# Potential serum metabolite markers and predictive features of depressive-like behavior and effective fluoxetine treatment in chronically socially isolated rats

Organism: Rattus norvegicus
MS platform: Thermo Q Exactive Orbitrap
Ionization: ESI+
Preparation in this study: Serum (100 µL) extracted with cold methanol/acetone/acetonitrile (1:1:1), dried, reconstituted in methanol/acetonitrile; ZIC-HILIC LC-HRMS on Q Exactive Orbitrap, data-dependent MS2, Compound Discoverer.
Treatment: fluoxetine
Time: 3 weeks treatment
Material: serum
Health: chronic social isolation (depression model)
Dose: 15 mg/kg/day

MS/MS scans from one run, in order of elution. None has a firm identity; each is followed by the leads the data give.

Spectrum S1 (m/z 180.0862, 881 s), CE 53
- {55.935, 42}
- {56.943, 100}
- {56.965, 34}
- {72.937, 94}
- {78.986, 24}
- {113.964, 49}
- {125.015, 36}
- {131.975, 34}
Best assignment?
Reads as inorganic or metal-containing ion. Estimated probability 0.80.

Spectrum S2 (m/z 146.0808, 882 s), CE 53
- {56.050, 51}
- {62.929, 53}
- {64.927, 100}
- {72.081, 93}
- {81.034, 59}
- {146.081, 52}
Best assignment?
Ion C6H12NO3+, likely [M+H]+ of C6H11NO3; structure open. Estimated probability 0.78.
Peak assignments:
- 56.050 C3H6N+ (loss of C3H6O3)
- 72.081 C4H10N+ (loss of C2H2O3)
- 81.034 C5H5O+ (loss of CH7NO2)
- 146.081 C6H12NO3+ (precursor)

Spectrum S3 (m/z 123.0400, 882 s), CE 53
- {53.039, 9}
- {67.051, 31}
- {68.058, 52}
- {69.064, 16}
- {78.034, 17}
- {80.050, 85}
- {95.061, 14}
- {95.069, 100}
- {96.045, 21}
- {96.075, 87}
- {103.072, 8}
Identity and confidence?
Formula: undetermined. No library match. The spectrum may be mixed.

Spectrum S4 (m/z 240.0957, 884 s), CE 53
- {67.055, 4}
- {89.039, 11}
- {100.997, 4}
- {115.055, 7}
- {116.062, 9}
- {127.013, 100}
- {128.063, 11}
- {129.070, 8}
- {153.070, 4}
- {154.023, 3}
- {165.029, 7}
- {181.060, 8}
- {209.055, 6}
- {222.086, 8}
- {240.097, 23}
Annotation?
The ion is C13H17ClNO+. What was isolated is the M+2 isotope of that ion.

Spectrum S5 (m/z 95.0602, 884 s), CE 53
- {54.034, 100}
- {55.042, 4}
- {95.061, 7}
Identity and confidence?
The ion is C5H7N2+. May be an in-source fragment. Estimated probability 1.00.
Peak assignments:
- 54.034 C3H4N+ (loss of C2H3N)
- 95.061 C5H7N2+ (precursor)

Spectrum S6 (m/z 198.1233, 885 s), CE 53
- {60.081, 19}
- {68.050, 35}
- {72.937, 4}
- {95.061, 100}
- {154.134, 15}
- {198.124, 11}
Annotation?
[M+H]+ of C9H15N3O2, probably Hercynine, C[N+](C)(C)C(Cc1cnc[nH]1)C(=O)[O-]. Estimated probability 0.70.
Peak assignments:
- 60.081 C3H10N+ protonated trimethylamine
- 68.050 C4H6N+
- 95.061 C5H7N2+
- 154.134 C8H16N3+ (loss of CO2)
- 198.124 C9H16N3O2+ (precursor)
Possible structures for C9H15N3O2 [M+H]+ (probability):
- Hercynine, C[N+](C)(C)C(Cc1cnc[nH]1)C(=O)[O-] 0.70
- none of these 0.30

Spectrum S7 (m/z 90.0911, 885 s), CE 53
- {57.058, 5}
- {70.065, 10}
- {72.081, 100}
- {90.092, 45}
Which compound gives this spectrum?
[M+H]+ of C4H11NO; best candidate, uncertain: Dimethylethanolamine, CN(C)CCO. Likely class: Organonitrogen compounds. Estimated probability 0.58. The spectrum may be mixed.
Peak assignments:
- 72.081 C4H10N+ (loss of H2O)
- 90.092 C4H12NO+ (precursor)
Possible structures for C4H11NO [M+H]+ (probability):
- Dimethylethanolamine, CN(C)CCO 0.58
- none of these 0.42

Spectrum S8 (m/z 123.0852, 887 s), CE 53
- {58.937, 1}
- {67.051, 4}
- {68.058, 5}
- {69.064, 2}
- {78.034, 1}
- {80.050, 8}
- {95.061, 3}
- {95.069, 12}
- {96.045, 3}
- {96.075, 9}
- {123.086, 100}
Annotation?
Mass differences fit HCN to 96.075. Formula: undetermined. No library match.

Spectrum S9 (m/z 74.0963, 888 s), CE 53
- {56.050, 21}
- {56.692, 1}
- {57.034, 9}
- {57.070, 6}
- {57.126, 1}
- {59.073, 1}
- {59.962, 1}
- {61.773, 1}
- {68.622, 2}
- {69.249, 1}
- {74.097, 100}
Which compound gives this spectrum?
Ion formula probably C4H12N+.

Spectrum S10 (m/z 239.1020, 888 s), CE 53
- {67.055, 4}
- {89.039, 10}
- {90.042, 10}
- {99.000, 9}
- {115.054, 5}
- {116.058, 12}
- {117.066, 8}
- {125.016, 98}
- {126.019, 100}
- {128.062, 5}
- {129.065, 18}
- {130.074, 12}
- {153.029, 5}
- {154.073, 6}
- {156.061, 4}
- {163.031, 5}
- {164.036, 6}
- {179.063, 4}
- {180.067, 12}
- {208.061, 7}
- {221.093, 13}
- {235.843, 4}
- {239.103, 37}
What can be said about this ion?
The ion is C13H17ClNO+. What was isolated is the M+1 isotope of that ion.

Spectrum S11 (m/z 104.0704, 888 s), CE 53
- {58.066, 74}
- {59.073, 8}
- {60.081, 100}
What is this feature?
Ion C4H10NO2+, likely [M+H]+ of C4H9NO2; structure open. Estimated probability 0.74. The spectrum may be mixed.
Peak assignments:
- 58.066 C3H8N+ (loss of CH2O2)
- 60.081 C3H10N+ (loss of CO2)

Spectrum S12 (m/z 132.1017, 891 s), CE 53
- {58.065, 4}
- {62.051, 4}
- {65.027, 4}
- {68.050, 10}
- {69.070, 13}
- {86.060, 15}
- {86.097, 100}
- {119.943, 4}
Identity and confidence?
[M+H]+ of C6H13NO2; a weak lead is Isoleucine, CCC(C)C(N)C(=O)O or something close to it. Likely class: Carboxylic acids and derivatives. Estimated probability 0.51.
Peak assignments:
- 58.065 C3H8N+ (loss of C3H6O2)
- 68.050 C4H6N+ (loss of C2H8O2)
- 69.070 C5H9+ (loss of CH5NO2)
- 86.060 C4H8NO+ (loss of C2H6O)
- 86.097 C5H12N+ (loss of CH2O2)
Possible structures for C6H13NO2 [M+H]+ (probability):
- Isoleucine, CCC(C)C(N)C(=O)O 0.26
- Leucine, CC(C)CC(N)C(=O)O 0.09
- Norleucine, CCCCC(N)C(=O)O 0.03
- none of these 0.62

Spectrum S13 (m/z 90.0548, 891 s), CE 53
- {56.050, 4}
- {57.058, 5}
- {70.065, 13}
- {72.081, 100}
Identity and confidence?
Ion formula probably C3H8NO2+. Much of the strong signal is not assigned to this ion.

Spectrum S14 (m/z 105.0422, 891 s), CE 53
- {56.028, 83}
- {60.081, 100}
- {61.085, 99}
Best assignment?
Ion formula probably C4H6N2Na+. This ion alone may not settle the call.

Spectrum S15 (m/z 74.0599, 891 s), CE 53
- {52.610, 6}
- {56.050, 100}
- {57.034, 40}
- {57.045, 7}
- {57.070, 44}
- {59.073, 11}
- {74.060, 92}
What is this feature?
Ion C3H8NO+, likely [M+H]+ of C3H7NO; structure open. Estimated probability 0.90. The spectrum may be mixed.
Peak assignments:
- 56.050 C3H6N+ (loss of H2O)
- 57.034 C3H5O+ (loss of NH3)
- 74.060 C3H8NO+ (precursor)
Possible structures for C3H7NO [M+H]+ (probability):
- Aminoacetone, CC(=O)CN 0.31
- none of these 0.69
